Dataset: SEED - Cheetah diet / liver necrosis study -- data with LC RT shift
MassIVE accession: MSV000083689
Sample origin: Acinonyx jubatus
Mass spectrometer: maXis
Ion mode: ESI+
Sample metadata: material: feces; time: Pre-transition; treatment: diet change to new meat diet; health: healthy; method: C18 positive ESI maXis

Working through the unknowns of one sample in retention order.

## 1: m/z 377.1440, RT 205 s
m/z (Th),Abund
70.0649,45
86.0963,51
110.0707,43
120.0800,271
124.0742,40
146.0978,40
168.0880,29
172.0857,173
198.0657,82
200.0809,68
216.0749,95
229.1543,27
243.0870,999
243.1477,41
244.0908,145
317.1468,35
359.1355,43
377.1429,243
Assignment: [M+H]+ of C17H20N4O6, probably Riboflavin, Cc1cc2nc3c(=O)[nH]c(=O)nc-3n(CC(O)C(O)C(O)CO)c2cc1C.
Ranked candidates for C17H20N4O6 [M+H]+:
  Riboflavin, Cc1cc2nc3c(=O)[nH]c(=O)nc-3n(CC(O)C(O)C(O)CO)c2cc1C: 0.90
  something else: 0.10

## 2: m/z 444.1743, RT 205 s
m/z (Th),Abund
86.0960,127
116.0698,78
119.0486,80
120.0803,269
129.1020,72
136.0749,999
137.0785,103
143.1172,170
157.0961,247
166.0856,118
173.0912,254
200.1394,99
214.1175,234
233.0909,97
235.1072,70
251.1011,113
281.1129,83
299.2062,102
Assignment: Tentatively Tyr-Asp-Phe, NC(Cc1ccc(O)cc1)C(=O)NC(CC(=O)O)C(=O)NC(Cc1ccccc1)C(=O)O or a related isomer (C22H25N3O7, [M+H]+).
Ranked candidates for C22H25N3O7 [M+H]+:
  Tyr-Asp-Phe, NC(Cc1ccc(O)cc1)C(=O)NC(CC(=O)O)C(=O)NC(Cc1ccccc1)C(=O)O: 0.68
  something else: 0.32

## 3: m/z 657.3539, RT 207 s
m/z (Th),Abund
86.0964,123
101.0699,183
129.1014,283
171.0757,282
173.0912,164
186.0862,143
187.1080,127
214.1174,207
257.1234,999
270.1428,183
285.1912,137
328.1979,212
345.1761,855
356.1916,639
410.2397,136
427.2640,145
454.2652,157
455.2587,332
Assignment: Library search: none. No formula scored well. By mass alone: 173.0912 C7H13N2O3+, 171.0757 C7H11N2O3+, 86.0964 C5H12N+.

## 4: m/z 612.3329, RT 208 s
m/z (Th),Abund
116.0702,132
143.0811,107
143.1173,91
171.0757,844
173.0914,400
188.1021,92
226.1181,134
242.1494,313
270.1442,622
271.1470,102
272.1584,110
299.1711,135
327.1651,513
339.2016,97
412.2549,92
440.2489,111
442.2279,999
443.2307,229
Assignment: Best ion formula, uncertain: C27H46N7O9+.

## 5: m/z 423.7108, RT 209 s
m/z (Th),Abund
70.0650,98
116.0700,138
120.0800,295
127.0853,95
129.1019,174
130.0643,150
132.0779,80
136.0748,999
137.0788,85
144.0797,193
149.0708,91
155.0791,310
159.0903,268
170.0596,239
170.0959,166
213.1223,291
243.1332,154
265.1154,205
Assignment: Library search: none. No formula scored well. By mass alone: 170.0959 C12H12N+, 130.0643 C9H8N+, 129.1019 C6H13N2O+, 120.0800 C8H10N+, 116.0700 C5H10NO2+.

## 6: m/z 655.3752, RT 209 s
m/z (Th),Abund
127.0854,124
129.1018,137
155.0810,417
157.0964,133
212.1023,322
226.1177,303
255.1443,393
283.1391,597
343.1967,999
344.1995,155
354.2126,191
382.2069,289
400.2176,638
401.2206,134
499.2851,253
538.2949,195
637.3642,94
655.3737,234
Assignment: Best ion formula, uncertain: C29H51N8O9+.

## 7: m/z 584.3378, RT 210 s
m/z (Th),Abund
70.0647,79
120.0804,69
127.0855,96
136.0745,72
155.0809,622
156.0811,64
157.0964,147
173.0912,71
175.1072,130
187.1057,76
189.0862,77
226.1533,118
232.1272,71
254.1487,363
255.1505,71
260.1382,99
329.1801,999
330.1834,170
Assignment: C26H46N7O8+; most likely C26H45N7O8 as [M+H]+. No structure assigned.
Ranked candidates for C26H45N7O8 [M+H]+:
  CC(C)C(NC(=O)CNC(=O)C1CCCN1C(=O)C(NC(=O)C(NC(=O)CN)C(C)C)C(C)C)C(=O)NCC(=O)O (in silico): 0.15
  something else: 0.85

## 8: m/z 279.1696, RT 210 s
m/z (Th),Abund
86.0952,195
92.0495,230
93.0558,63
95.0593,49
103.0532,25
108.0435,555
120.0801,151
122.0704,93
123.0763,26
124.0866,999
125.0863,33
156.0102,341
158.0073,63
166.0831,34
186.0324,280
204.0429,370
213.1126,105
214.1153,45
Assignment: Best ion formula, uncertain: C15H23N2O3+. Some main peaks are unassigned, so the spectrum may be mixed.

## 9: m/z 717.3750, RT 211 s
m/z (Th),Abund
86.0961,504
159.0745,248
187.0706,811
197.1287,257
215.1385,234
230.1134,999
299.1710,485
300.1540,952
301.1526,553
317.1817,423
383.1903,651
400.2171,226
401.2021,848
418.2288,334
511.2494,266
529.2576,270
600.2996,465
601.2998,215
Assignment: C30H53N8O12+; most likely C30H52N8O12 as [M+H]+. No structure assigned.

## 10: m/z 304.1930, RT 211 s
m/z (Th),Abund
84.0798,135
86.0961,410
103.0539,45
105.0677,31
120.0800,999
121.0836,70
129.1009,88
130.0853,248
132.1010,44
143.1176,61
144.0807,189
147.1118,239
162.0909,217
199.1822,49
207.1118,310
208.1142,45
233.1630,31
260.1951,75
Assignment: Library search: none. No formula scored well. By mass alone: 147.1118 C6H15N2O2+, 86.0961 C5H12N+.

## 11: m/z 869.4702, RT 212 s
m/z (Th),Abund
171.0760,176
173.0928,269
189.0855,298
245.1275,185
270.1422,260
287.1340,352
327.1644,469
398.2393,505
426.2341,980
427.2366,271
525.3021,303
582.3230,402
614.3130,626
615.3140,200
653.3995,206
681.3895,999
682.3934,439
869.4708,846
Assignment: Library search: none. No formula scored well. By mass alone: 171.0760 C7H11N2O3+.

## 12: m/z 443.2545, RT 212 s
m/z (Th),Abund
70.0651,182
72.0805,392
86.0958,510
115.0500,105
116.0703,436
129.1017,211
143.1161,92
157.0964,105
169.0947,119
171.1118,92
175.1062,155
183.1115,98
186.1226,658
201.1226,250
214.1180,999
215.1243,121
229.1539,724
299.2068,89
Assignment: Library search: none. No formula scored well. By mass alone: 116.0703 C5H10NO2+, 115.0500 C4H7N2O2+, 86.0958 C5H12N+, 72.0805 C4H10N+, 70.0651 C4H8N+.

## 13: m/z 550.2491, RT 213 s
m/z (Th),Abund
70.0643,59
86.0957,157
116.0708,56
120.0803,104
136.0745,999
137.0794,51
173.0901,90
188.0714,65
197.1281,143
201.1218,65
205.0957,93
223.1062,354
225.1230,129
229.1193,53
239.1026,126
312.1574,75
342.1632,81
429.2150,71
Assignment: Best ion formula, uncertain: C25H36N5O9+.

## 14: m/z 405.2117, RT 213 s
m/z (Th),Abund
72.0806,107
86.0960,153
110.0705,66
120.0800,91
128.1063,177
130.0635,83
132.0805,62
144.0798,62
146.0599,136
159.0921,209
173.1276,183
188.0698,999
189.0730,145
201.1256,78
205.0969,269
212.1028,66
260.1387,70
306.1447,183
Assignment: Likely CC(C)C(N)C(=O)NC(C(=O)NC(Cc1c[nH]c2ccccc12)C(=O)O)C(C)O or a close isomer (C20H28N4O5, [M+H]+). Class: Polypeptides.
Ranked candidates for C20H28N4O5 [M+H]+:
  CC(C)C(N)C(=O)NC(C(=O)NC(Cc1c[nH]c2ccccc12)C(=O)O)C(C)O: 0.72
  something else: 0.28

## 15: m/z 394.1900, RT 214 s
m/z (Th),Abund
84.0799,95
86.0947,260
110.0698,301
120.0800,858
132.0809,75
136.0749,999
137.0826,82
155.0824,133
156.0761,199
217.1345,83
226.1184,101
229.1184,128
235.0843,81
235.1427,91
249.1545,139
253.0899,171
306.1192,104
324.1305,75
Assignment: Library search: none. No formula scored well. By mass alone: 156.0761 C6H10N3O2+, 132.0809 C9H10N+, 120.0800 C8H10N+, 84.0799 C5H10N+.

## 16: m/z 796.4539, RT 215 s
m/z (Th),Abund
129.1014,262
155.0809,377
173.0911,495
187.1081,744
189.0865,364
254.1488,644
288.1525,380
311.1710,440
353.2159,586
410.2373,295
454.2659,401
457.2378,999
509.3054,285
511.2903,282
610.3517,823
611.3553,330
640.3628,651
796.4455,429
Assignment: Best ion formula, uncertain: C36H62N9O11+.

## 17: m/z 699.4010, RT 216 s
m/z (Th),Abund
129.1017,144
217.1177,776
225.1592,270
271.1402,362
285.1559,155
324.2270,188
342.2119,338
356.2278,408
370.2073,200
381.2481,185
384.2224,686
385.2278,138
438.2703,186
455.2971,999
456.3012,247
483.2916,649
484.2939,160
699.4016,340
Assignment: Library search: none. No formula scored well.

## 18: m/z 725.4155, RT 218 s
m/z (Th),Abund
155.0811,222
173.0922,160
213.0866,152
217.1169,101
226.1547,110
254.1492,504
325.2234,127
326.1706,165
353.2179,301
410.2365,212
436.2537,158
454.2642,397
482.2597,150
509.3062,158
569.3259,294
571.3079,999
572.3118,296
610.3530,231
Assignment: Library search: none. No formula scored well.

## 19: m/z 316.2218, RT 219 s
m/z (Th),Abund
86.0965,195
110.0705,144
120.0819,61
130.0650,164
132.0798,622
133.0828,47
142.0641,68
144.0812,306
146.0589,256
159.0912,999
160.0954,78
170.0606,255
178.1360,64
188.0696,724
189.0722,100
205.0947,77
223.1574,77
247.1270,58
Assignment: Best ion formula, uncertain: C15H30N3O4+.

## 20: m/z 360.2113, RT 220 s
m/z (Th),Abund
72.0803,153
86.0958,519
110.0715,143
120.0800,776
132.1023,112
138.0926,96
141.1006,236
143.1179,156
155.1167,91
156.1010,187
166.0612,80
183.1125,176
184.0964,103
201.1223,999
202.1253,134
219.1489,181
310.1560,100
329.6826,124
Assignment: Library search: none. No formula scored well. By mass alone: 143.1179 C7H15N2O+, 132.1023 C6H14NO2+, 120.0800 C8H10N+, 86.0958 C5H12N+, 72.0803 C4H10N+.

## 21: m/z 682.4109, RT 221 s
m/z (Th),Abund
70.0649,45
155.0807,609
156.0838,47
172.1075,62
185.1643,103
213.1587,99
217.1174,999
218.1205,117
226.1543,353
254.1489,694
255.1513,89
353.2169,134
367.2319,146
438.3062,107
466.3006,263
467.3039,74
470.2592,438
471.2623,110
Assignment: Best ion formula, uncertain: C32H56N7O9+.

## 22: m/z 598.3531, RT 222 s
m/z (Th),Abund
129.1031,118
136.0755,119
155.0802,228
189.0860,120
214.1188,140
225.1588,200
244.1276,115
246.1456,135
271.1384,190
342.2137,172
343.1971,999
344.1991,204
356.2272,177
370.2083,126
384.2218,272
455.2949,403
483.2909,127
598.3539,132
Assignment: C27H48N7O8+; most likely C27H47N7O8 as [M+H]+. No structure assigned. This scan alone may not settle the call.

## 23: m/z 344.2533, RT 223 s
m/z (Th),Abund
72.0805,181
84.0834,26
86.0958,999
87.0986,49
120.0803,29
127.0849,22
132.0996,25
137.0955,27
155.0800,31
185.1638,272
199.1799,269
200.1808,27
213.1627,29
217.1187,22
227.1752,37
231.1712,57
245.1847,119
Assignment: Tentatively Val-Leu-Ile, CCC(C)C(NC(=O)C(CC(C)C)NC(=O)C(N)C(C)C)C(=O)O or a related isomer (C17H33N3O4, [M+H]+).

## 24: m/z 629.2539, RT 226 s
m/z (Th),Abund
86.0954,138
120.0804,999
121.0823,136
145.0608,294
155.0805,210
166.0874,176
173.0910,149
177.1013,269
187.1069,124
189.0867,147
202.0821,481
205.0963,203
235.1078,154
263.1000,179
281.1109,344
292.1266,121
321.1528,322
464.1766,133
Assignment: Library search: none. No formula scored well. By mass alone: 173.0910 C7H13N2O3+, 145.0608 C5H9N2O3+, 120.0804 C8H10N+.

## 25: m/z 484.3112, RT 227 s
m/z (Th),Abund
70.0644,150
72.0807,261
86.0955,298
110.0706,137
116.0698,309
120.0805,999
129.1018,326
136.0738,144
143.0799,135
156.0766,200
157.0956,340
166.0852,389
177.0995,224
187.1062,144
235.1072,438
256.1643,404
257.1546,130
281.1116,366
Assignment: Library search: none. No formula scored well. By mass alone: 120.0805 C8H10N+, 116.0698 C5H10NO2+, 86.0955 C5H12N+, 72.0807 C4H10N+, 70.0644 C4H8N+.
